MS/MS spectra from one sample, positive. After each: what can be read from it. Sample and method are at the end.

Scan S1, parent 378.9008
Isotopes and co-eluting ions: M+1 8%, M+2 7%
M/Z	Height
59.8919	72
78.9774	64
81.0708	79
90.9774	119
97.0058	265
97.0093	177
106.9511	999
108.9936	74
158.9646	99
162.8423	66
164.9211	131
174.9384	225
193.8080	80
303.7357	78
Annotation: Likely inorganic or metal-containing ion. It comes off at 32.9 min. Energy setting: 27.5.

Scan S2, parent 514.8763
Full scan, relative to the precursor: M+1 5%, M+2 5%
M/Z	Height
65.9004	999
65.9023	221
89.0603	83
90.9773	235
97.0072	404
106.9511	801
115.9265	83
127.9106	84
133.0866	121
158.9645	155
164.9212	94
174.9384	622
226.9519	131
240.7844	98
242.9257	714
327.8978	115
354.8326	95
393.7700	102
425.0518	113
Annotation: Likely inorganic or metal-containing ion. It comes off at 32.9 min. Energy setting: 27.5.

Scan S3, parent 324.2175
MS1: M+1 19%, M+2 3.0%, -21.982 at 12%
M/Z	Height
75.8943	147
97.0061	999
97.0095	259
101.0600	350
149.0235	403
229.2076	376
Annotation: Ion formula C18H30NO4+; adduct and structure open. This scan alone may not settle the call. Much of the strong signal is not assigned to this ion. It comes off at 32.9 min. Energy setting: 27.5.

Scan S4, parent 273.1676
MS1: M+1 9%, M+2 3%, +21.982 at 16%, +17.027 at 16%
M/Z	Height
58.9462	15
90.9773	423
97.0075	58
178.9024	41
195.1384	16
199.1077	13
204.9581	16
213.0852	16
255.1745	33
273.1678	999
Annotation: Likely inorganic or metal-containing ion. This scan alone may not settle the call. It comes off at 32.8 min. Energy setting: 27.5.

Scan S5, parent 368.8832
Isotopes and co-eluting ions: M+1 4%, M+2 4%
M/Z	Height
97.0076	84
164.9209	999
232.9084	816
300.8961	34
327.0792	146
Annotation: Likely inorganic or metal-containing ion. It comes off at 32.8 min. Energy setting: 27.5.

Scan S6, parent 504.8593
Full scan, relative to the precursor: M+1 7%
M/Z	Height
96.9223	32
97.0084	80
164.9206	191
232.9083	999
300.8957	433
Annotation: Likely inorganic or metal-containing ion. It comes off at 32.9 min. Energy setting: 27.5.

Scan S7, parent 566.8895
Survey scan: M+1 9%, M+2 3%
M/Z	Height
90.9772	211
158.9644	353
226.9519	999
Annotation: Likely inorganic or metal-containing ion. It comes off at 32.8 min. Energy setting: 27.5.

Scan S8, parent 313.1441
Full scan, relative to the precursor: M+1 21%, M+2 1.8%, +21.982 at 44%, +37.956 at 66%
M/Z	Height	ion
66.0557	213
66.0576	47
91.0549	999	C7H7+
97.0081	82
149.0237	262	C8H5O3+
159.0210	51
164.9207	148
191.0706	36
209.0810	80	C11H13O4+
215.0836	42
245.1308	48
Annotation: [M+H]+ of C19H20O4; probably Benzyl butyl phthalate, CCCCOC(=O)c1ccccc1C(=O)OCc1ccccc1 or a near isomer. This scan alone may not settle the call. It comes off at 32.9 min. Energy setting: 27.5.
Candidates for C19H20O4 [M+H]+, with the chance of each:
Benzyl butyl phthalate, CCCCOC(=O)c1ccccc1C(=O)OCc1ccccc1 77%
not listed 23%

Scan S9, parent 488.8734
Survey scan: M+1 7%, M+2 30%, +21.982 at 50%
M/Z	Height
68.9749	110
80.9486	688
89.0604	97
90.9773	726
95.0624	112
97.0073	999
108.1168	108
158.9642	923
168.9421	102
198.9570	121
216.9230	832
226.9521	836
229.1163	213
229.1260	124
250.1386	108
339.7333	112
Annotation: Likely inorganic or metal-containing ion. It comes off at 32.8 min. Energy setting: 27.5.

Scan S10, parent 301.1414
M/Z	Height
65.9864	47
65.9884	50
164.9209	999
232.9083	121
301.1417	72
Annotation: Ion formula C16H22NaO4+; adduct and structure open. This ion alone may not settle the call. Much of the strong signal is not assigned to this ion. The spectrum may be mixed. It comes off at 32.9 min. Energy setting: 27.5.

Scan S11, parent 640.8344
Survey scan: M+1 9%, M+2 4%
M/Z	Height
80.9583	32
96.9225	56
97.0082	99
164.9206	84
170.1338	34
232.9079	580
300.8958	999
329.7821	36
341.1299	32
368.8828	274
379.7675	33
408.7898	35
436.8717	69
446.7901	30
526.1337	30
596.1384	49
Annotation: Likely inorganic or metal-containing ion. It comes off at 32.9 min. Energy setting: 27.5.

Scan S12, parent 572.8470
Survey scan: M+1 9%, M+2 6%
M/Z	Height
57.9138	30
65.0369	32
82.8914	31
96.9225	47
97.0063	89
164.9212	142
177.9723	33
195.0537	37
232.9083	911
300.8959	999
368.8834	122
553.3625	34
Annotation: Likely inorganic or metal-containing ion. It comes off at 32.9 min. Energy setting: 27.5.

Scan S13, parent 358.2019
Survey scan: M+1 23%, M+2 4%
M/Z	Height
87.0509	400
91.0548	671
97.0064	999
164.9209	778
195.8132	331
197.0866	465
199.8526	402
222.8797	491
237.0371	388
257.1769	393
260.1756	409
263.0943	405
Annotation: Tentative composition C21H28NO4+. This scan alone may not settle the call. Much of the strong signal is not assigned to this ion. It comes off at 32.9 min. Energy setting: 27.5.

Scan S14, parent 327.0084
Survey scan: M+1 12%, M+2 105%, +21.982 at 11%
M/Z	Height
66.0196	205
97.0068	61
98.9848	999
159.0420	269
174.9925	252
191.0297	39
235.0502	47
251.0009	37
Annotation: Tentative composition C9H19Cl3O4P+. It comes off at 32.8 min. Energy setting: 27.5.

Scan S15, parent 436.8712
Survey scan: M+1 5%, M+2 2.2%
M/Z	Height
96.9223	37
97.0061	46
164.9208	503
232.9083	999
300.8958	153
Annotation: Likely inorganic or metal-containing ion. It comes off at 32.8 min. Energy setting: 27.5.

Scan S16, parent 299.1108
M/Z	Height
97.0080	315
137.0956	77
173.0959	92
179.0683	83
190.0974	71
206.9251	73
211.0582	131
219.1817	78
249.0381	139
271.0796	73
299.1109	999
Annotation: Tentative composition C12H20NaO7+. This scan alone may not settle the call. The spectrum may be mixed. It comes off at 32.9 min. Energy setting: 27.5.

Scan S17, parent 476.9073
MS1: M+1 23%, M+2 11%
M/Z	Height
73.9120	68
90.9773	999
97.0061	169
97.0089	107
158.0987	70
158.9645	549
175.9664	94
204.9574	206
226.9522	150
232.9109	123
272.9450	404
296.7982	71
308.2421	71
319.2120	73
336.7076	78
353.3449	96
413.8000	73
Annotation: Likely inorganic or metal-containing ion. It comes off at 32.9 min. Energy setting: 27.5.

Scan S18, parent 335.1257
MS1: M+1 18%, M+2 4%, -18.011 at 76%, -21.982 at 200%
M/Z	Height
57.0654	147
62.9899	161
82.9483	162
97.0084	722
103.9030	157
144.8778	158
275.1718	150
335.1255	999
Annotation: Ion formula C19H20NaO4+; adduct and structure open. This ion alone may not settle the call. Much of the strong signal is not assigned to this ion. It comes off at 32.9 min. Energy setting: 27.5.

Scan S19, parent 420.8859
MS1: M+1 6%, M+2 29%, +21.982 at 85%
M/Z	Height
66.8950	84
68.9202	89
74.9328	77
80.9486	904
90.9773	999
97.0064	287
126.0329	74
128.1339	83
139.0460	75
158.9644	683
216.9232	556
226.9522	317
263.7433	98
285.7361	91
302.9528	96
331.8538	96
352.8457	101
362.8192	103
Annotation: Likely inorganic or metal-containing ion. It comes off at 32.9 min. Energy setting: 27.5.

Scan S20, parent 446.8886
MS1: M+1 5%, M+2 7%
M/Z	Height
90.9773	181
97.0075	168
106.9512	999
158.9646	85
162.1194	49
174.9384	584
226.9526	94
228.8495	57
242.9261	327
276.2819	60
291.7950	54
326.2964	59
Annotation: Likely inorganic or metal-containing ion. It comes off at 32.8 min. Energy setting: 27.5.

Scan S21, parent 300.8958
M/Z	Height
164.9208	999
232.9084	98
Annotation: Likely inorganic or metal-containing ion. The spectrum may be mixed. It comes off at 32.8 min. Energy setting: 27.5.

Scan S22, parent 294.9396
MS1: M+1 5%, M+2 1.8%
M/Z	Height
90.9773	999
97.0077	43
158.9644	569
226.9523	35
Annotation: Likely inorganic or metal-containing ion. It comes off at 32.9 min. Energy setting: 27.5.

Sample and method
Source: Homo sapiens
Acquired on: Thermo Q Exactive Orbitrap
Sample: treatment: adipogenic differentiation cocktail; extract: ACN phase; material: Adipocyte spheroids; method: ACN phase; reversed phase C18; positive mode; time: day 6; strain: TERT-hWA
Study: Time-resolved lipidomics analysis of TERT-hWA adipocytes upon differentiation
